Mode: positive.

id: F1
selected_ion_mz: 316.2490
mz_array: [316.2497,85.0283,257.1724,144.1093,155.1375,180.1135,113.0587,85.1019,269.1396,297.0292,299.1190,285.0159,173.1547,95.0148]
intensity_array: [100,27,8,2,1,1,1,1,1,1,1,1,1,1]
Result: Ion formula C17H34NO4+; adduct and structure open. Class: Fatty Acyls. A better scan would help confirm this. (p = 0.98). RT = 4.9 min.
Peaks: 316.2497 precursor | 85.0283 C4H5O2+

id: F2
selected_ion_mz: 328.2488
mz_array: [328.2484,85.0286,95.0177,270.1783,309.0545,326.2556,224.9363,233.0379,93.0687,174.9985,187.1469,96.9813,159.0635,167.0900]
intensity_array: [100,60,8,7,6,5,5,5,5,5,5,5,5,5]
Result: Ion formula probably C18H34NO4+. (p = 0.82). RT = 4.9 min.
Peaks: 328.2484 precursor | 85.0286 C4H5O2+

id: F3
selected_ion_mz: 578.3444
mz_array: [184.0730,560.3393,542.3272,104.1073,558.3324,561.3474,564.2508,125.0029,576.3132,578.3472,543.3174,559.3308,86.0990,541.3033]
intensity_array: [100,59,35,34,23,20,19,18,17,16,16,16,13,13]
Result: Tentatively the lipid PC 20:1;O2 (C28H54NO10P, [M+H-H2O]+). (p = 0.58). RT = 4.9 min.
Peaks: 578.3472 precursor | 561.3474 C28H52NO8P+• | 560.3393 C28H51NO8P+ loss of H2O | 559.3308 C28H50NO8P+• | 542.3272 C28H49NO7P+ loss of 2 H2O | 184.0730 C5H15NO4P+ | 104.1073 C5H14NO+

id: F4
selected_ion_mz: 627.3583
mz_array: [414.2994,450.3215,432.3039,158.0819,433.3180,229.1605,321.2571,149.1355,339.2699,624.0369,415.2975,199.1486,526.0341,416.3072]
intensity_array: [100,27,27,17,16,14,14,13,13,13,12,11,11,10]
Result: Ion formula probably C32H52NO11+. The selected precursor is its M+1 isotope peak. (p = 0.63). RT = 4.9 min

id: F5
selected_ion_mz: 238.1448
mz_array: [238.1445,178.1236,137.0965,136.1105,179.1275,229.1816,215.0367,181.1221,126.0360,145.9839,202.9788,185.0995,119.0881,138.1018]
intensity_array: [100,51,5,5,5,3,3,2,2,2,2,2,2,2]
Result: C13H20NO3+; most likely C13H19NO3 as [M+H]+. No structure assigned. A better scan would help confirm this. (p = 0.83). RT = 4.9 min.
Peaks: 238.1445 precursor | 181.1221 C11H17O2+ loss of C2H3NO | 178.1236 C11H16NO+ loss of C2H4O2 | 137.0965 C9H13O+ loss of C4H7NO2

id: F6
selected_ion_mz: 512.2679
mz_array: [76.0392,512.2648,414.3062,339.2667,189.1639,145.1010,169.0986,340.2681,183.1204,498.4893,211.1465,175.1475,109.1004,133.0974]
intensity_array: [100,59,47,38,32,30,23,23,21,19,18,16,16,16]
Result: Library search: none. No formula scored well. Small ions: 145.1010 C11H13+, 133.0974 C5H13N2O2+, 76.0392 C2H6NO2+. RT = 5.0 min

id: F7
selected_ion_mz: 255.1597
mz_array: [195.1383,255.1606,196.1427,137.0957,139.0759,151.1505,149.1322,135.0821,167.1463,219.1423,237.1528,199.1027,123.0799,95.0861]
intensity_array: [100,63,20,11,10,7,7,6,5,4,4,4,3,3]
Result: C14H23O4+; most likely C14H22O4 as [M+H]+. No structure assigned. A better scan would help confirm this. (p = 0.85). RT = 5.0 min.
Peaks: 255.1606 precursor | 195.1383 C12H19O2+ loss of C2H4O2 | 149.1322 C11H17+ loss of C3H6O4 | 139.0759 C8H11O2+ loss of C6H12O2 | 137.0957 C9H13O+ loss of C5H10O3

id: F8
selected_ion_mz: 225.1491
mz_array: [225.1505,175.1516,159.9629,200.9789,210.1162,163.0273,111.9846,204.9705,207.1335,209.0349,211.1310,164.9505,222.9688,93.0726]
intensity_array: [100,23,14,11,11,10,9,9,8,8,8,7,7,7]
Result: Ion formula probably C13H21O3+. A better scan would help confirm this. RT = 5.0 min

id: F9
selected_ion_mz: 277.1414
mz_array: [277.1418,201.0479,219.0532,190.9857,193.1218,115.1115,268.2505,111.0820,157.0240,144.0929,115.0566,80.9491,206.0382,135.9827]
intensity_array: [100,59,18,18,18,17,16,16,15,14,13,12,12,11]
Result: Ion formula probably C14H22NaO4+. This ion alone may not settle the call. Some main peaks are unassigned, so the spectrum may be mixed. RT = 5.0 min

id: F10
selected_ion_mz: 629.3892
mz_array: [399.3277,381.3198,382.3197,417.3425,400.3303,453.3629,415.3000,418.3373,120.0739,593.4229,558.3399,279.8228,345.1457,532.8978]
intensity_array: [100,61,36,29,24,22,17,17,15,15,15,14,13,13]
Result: Ion formula probably C33H57O11+. A better scan would help confirm this. RT = 5.0 min

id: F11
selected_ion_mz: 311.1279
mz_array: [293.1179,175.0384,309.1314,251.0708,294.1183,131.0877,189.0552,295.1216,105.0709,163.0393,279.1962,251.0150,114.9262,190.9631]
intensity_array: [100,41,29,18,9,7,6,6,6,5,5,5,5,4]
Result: C19H19O4+; most likely C19H18O4 as [M+H]+. No structure assigned. (p = 0.86). RT = 5.2 min.
Chance of each structure for C19H18O4 [M+H]+: S,R-Warfarin alcohol, CC(O)CC(c1ccccc1)c1c(O)c2ccccc2oc1=O, p=0.47 | Hydroxytanshinone, Cc1coc2c1C(=O)C(=O)c1c-2ccc2c1C(O)CCC2(C)C, p=0.12 | isotanshinone IIB, Cc1coc2c1C(=O)c1ccc3c(c1C2=O)CCCC3(C)CO, p=0.05 | none of these, p=0.36
Peaks: 293.1179 C19H17O3+ loss of H2O | 251.0708 C16H11O3+ loss of C3H8O | 189.0552 C11H9O3+ loss of C8H10O | 175.0384 C10H7O3+ loss of C9H12O | 163.0393 C9H7O3+ loss of C10H12O | 105.0709 C8H9+

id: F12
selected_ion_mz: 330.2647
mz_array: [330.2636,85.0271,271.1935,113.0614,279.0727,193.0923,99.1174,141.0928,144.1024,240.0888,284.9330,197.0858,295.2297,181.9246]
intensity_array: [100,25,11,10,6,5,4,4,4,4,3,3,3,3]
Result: Ion formula probably C18H36NO4+. A better scan would help confirm this. RT = 5.2 min

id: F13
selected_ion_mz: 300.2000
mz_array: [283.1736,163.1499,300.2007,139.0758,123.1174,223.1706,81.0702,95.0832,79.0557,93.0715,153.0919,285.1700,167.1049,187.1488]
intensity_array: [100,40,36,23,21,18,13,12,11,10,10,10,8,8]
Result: Ion formula probably C16H30NO2S+. (p = 0.78). RT = 5.2 min.
Peaks: 300.2007 precursor | 283.1736 C16H27O2S+ loss of NH3 | 223.1706 C14H23O2+ loss of C2H7NS | 187.1488 C14H19+ loss of C2H11NO2S | 153.0919 C9H13O2+ loss of C7H17NS | 139.0758 C8H11O2+ loss of C8H19NS | 123.1174 C9H15+ loss of C7H15NO2S | 81.0702 C6H9+

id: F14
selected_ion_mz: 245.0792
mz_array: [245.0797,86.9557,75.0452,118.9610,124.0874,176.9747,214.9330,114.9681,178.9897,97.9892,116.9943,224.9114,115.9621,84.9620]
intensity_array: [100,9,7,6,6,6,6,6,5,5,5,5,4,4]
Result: Ion formula C12H14NaO4+; adduct and structure open. This ion alone may not settle the call. RT = 5.2 min

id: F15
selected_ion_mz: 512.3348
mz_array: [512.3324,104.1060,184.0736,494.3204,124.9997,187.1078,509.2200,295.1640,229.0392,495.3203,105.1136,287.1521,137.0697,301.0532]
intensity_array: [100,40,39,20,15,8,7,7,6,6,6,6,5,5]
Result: Ion formula probably C24H51NO8P+. RT = 5.2 min

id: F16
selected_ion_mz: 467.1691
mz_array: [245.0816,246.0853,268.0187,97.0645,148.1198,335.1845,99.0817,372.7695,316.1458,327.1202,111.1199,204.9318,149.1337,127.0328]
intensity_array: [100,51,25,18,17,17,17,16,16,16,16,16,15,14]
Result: Ion formula probably C24H28NaO8+. RT = 5.3 min

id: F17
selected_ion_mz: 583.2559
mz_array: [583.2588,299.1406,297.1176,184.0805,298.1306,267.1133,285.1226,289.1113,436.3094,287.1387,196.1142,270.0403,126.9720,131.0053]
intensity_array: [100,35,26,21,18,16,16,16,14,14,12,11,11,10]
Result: Ion formula probably C33H35N4O6+. (p = 0.86). RT = 5.3 min.
Peaks: 583.2588 precursor | 299.1406 C17H19N2O3+ | 298.1306 C14H20NO6+ | 297.1176 C21H15NO+• | 287.1387 C16H19N2O3+ | 285.1226 C16H17N2O3+ | 270.0403 C14H8NO5+ | 267.1133 C16H15N2O2+

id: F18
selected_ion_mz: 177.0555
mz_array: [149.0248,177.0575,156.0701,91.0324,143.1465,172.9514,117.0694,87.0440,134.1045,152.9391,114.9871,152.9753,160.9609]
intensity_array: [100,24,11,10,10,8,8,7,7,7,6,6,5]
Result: Ion formula probably C10H9O3+. (p = 0.61). RT = 5.3 min.
Chance of each structure: Monoethyl phthalate, CCOC(=O)c1ccccc1C(=O)O as [M+H-H2O]+, p=0.16 | 4-(1,3-dioxol-2-yl)benzaldehyde, O=Cc1ccc(C2OC=CO2)cc1 as [M+H]+, p=0.07 | 1a-methyl-7aH-oxireno[2,3-b]chromen-7-one, CC12Oc3ccccc3C(=O)C1O2 as [M+H]+, p=0.05 | none of these, p=0.72
Peaks: 149.0248 C8H5O3+ loss of C2H4

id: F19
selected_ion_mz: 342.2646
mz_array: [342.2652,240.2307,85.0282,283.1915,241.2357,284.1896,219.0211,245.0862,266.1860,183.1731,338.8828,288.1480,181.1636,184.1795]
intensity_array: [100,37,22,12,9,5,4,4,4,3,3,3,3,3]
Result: Ion formula C19H36NO4+; adduct and structure open. A better scan would help confirm this. RT = 5.4 min

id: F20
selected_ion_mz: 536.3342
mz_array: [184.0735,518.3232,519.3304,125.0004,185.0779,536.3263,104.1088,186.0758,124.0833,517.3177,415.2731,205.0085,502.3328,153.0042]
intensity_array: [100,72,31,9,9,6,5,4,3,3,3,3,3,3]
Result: C26H51NO8P+; most likely C26H50NO8P as [M+H]+. No structure assigned. Class: Glycerophospholipids. (p = 0.78). RT = 5.4 min.
Peaks: 518.3232 C26H49NO7P+ loss of H2O | 184.0735 C5H15NO4P+ | 125.0004 C2H6O4P+

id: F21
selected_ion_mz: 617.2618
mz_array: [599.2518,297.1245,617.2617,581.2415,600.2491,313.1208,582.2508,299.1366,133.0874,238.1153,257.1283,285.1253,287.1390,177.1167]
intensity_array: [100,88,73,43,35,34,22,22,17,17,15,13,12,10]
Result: Ion formula probably C33H37N4O8+. (p = 0.79). RT = 5.4 min.
Peaks: 617.2617 precursor | 599.2518 C33H35N4O7+ loss of H2O | 582.2508 C33H34N4O6+• | 581.2415 C33H33N4O6+ loss of 2 H2O | 313.1208 C17H17N2O4+ | 299.1366 C12H19N4O5+ | 297.1245 C17H17N2O3+ | 287.1390 C16H19N2O3+ | 285.1253 C16H17N2O3+ | 257.1283 C15H17N2O2+

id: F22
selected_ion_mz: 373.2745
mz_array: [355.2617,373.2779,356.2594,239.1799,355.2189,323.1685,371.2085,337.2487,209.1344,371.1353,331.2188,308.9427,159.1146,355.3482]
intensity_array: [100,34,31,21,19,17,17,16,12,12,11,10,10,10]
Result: Ion formula C24H37O3+; adduct and structure open. RT = 5.4 min

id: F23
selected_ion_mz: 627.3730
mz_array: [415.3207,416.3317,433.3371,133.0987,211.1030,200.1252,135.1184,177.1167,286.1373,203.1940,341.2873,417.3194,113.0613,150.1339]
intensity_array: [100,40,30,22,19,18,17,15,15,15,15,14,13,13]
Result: Ion formula probably C33H55O11+. A better scan would help confirm this. Some main peaks are unassigned, so the spectrum may be mixed. RT = 5.4 min

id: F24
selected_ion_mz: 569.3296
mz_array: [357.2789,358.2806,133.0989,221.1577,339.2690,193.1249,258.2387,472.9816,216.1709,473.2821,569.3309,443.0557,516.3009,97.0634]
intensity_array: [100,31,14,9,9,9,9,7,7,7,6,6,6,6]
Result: Ion formula C30H49O10+; adduct and structure open. A better scan would help confirm this. (p = 0.91). RT = 5.4 min.
Peaks: 569.3309 precursor | 357.2789 C24H37O2+ | 339.2690 C24H35O+

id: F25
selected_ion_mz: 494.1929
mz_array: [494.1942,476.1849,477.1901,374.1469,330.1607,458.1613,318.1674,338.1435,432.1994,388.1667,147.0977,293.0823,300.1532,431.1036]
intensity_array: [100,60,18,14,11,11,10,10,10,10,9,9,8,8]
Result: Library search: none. No formula scored well. Neutral losses: H2O to 476.1849. RT = 5.4 min

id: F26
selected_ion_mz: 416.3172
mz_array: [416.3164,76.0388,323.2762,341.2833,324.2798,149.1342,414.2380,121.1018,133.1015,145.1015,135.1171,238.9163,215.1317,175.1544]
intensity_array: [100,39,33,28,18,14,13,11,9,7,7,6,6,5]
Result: Likely Glycolithocholic acid, CC(CCC(=O)NCC(=O)O)C1CCC2C3CCC4CC(O)CCC4(C)C3CCC12C (C26H43NO4, [M+H-H2O]+). (p = 0.78). RT = 5.4 min.
Chance of each structure for C26H43NO4 [M+H-H2O]+: Glycolithocholic acid, CC(CCC(=O)NCC(=O)O)C1CCC2C3CCC4CC(O)CCC4(C)C3CCC12C, p=0.78 | none of these, p=0.22
Peaks: 416.3164 precursor | 341.2833 C24H37O+ loss of C2H5NO2 | 323.2762 C24H35+ loss of C2H7NO3 | 215.1317 C14H17NO+• | 145.1015 C11H13+ | 135.1171 C10H15+ | 133.1015 C10H13+ | 121.1018 C9H13+ | 76.0388 C2H6NO2+

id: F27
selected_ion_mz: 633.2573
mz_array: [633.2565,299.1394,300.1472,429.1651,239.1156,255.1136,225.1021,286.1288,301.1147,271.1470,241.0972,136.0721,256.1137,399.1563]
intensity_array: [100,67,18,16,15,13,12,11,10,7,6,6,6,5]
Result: Ion formula probably C33H37N4O9+. This spectrum alone may not be enough to confirm it. (p = 0.59). RT = 5.4 min.
Peaks: 633.2565 precursor | 399.1563 C21H23N2O6+ | 301.1147 C11H17N4O6+ | 299.1394 C17H19N2O3+ | 286.1288 C13H20NO6+ | 255.1136 C15H15N2O2+ | 241.0972 C14H13N2O2+ | 239.1156 C10H15N4O3+ | 225.1021 C14H13N2O+ | 136.0721 C3H10N3O3+

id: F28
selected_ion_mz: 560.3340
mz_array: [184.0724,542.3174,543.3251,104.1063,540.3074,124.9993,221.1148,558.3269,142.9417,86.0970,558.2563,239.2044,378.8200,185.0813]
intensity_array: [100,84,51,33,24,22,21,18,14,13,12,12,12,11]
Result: Ion formula C28H51NO8P+; adduct and structure open. A better scan would help confirm this. RT = 5.5 min

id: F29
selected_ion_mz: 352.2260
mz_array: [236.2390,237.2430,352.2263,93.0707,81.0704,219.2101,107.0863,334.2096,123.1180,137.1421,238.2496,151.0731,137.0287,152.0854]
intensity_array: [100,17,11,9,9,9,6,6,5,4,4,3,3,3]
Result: Ion formula C16H35NO5P+; adduct and structure open. Some main peaks are unassigned, so the spectrum may be mixed. RT = 5.5 min

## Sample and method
Organism or sample type: Homo sapiens
Mass spectrometer: maXis 4G
Preparation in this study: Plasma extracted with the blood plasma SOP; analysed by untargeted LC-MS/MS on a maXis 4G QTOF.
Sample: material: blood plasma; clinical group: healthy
Project: Nobel twin study blood plasma
Tags: blood, serum, twins, NAFLD, Cirrhosis
